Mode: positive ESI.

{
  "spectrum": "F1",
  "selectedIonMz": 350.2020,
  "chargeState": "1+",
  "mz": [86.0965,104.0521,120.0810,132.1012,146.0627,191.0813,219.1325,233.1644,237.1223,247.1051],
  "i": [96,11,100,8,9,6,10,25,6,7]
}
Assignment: Tentative composition C16H29N3NaO4+. The call may need more than this one scan. RT = 2.6 min.
Fragment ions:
  86.0965 C5H12N+
  120.0810 C8H10N+
  132.1012 C6H14NO2+
  191.0813 C10H11N2O2+ (C6H18NNaO2 lost)
  219.1325 C9H19N2O4+ (C7H10NNa lost)
  233.1644 C14H21N2O+ (C2H8NNaO3 lost)
  237.1223 C12H17N2O3+ (C4H12NNaO lost)
  247.1051 C11H16N2NaO3+ (C5H13NO lost)

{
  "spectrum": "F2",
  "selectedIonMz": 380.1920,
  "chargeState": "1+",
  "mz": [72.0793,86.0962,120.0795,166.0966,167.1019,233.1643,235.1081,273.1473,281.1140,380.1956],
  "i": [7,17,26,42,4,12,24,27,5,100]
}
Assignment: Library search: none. Formula: undetermined. Small ions: 166.0966 C8H12N3O+, 86.0962 C5H12N+. Commonly read as 86.0962 (leucine or isoleucine immonium), though other structures fit. RT = 2.6 min

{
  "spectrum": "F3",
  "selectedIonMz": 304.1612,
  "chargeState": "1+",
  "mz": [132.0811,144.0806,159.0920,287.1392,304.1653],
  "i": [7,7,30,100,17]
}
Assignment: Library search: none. Formula: undetermined. RT = 2.6 min

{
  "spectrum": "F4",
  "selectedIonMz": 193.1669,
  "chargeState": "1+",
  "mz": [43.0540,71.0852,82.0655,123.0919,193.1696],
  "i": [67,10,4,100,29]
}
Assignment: Likely formula C12H20N2 ([M+H]+, ion C12H21N2+). RT = 2.6 min.
Fragment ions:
  43.0540 C3H7+ (C9H14N2 lost)
  71.0852 C5H11+ (C7H10N2 lost)
  82.0655 C5H8N+ (C7H13N lost)
  123.0919 C7H11N2+ (C5H10 lost)
  193.1696 precursor

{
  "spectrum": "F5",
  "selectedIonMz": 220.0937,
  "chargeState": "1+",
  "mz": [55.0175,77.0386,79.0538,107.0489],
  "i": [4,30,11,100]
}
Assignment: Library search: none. Formula: undetermined. Small ions: 79.0538 C6H7+, 77.0386 C6H5+. RT = 2.7 min

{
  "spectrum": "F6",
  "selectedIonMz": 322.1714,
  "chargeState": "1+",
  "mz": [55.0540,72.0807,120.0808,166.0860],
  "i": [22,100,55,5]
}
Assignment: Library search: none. Formula: undetermined. Small ions: 120.0808 C8H10N+, 72.0807 C4H10N+, 55.0540 C4H7+. Commonly read as 120.0808 (phenylalanine immonium), though other structures fit. RT = 2.7 min

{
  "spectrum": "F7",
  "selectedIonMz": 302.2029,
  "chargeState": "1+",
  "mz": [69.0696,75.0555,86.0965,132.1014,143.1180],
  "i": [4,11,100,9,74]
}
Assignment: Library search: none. Formula: undetermined. Small ions: 86.0965 C5H12N+, 75.0555 C2H7N2O+. Commonly read as 86.0965 (leucine or isoleucine immonium), though other structures fit. RT = 2.7 min

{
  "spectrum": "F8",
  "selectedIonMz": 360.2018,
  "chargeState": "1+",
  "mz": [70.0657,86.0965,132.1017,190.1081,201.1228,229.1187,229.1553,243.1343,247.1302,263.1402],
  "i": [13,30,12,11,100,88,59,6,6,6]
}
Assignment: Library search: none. Formula: undetermined. Small ions: 86.0965 C5H12N+, 70.0657 C4H8N+. Commonly read as 86.0965 (leucine or isoleucine immonium), though other structures fit. RT = 2.7 min

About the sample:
Organism or sample type: Penicillium atrosanguineum
Mass spectrometer: 6545 Q-TOF LC/MS
Preparation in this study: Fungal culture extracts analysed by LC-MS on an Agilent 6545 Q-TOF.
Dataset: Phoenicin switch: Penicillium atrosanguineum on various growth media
